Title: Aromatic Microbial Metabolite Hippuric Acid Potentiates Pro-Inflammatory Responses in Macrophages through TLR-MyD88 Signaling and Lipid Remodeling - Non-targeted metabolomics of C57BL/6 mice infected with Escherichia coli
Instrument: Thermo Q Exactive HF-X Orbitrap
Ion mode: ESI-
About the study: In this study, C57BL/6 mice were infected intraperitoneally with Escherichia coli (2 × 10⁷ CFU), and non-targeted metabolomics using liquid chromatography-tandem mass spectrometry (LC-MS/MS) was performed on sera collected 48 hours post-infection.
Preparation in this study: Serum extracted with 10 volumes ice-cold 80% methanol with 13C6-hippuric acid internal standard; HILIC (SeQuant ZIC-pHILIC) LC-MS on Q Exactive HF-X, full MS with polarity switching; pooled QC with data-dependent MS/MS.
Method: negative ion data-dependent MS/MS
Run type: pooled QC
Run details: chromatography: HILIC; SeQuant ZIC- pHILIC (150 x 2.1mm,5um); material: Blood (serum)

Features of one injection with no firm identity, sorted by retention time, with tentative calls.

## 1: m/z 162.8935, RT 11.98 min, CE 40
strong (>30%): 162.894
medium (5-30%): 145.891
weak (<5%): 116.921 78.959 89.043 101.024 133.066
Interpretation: Likely inorganic or metal-containing ion. Estimated probability 0.80.

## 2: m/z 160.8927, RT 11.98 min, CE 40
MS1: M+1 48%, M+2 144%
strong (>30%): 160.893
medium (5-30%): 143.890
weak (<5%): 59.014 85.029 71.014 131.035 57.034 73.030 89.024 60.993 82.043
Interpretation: Unknown.

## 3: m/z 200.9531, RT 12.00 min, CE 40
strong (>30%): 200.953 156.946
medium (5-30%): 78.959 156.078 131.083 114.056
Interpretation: Likely inorganic or metal-containing ion. Estimated probability 0.80.

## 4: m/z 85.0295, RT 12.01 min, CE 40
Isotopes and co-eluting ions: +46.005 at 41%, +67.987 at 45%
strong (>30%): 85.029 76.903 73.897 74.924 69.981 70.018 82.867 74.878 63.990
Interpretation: Tentative composition C4H5O2-. Much of the strong signal is not assigned to this ion.

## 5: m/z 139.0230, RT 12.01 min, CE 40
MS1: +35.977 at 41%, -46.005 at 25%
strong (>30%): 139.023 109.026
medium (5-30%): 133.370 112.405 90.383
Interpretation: Tentative composition C6H4NO3-. The selected precursor is its M+1 isotope peak.

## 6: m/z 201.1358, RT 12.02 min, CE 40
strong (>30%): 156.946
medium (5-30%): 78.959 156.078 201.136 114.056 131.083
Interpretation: Tentative composition C8H17N4O2-. The spectrum may be mixed.

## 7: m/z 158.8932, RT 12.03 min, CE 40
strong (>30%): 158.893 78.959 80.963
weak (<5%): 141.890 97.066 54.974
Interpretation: Likely inorganic or metal-containing ion. Estimated probability 0.80. The spectrum may be mixed.

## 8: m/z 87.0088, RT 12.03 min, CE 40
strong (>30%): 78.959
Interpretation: Tentative composition C3H3O3-. Much of the strong signal is not assigned to this ion. The spectrum may be mixed.

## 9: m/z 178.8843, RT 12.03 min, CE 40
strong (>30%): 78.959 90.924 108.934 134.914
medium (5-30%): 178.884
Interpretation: Likely inorganic or metal-containing ion. Estimated probability 0.80. The spectrum may be mixed.

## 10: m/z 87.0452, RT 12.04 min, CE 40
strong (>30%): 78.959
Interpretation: Tentative composition C4H7O2-. Much of the strong signal is not assigned to this ion. The spectrum may be mixed.

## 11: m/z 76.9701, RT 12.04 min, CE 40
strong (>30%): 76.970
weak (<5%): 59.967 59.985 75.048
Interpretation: Likely inorganic or metal-containing ion. This scan alone may not settle the call. Estimated probability 0.78.

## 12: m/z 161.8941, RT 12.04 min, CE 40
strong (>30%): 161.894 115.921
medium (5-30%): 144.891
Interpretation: Likely inorganic or metal-containing ion. Estimated probability 0.80.

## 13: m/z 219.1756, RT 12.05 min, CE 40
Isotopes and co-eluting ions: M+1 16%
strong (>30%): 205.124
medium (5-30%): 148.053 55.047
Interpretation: Tentative composition C15H23O-. Much of the strong signal is not assigned to this ion.

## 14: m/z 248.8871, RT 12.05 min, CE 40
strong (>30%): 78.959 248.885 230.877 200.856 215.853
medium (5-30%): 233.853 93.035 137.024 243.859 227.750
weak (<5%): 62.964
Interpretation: Likely inorganic or metal-containing ion. Estimated probability 0.80.

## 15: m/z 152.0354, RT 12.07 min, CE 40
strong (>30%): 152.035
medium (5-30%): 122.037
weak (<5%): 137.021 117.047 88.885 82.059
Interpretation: Ion C7H6NO3-, likely [M-H]- of C7H7NO3; structure open.

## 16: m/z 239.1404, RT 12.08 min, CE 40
strong (>30%): 239.141 [precursor] 126.093 [C7H12NO-] 223.028
medium (5-30%): 85.066 [C5H9O-] 78.959 236.813 162.807 201.066
Interpretation: Tentative composition C12H19N2O3-. Estimated probability 0.82.

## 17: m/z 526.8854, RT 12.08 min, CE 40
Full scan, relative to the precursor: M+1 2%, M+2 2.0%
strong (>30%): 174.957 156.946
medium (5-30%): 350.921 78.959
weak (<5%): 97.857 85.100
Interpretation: Likely inorganic or metal-containing ion. Estimated probability 0.80.

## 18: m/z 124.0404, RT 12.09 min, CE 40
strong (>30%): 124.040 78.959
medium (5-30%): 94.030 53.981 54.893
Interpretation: Tentative composition C6H6NO2-. The spectrum may be mixed.

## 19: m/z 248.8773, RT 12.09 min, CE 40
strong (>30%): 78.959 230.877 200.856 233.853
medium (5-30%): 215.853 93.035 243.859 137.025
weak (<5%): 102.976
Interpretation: Likely inorganic or metal-containing ion. Estimated probability 0.80. The spectrum may be mixed.

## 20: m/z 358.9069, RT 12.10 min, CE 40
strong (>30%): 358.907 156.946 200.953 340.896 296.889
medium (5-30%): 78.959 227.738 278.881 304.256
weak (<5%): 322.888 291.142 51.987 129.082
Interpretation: Likely inorganic or metal-containing ion. Estimated probability 0.80.

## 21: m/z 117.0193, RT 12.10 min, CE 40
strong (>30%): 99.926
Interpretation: Tentative composition C4H5O4-. The spectrum may be mixed.

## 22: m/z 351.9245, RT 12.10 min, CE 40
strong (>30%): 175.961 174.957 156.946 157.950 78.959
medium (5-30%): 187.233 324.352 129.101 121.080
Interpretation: Likely inorganic or metal-containing ion. Estimated probability 0.80.
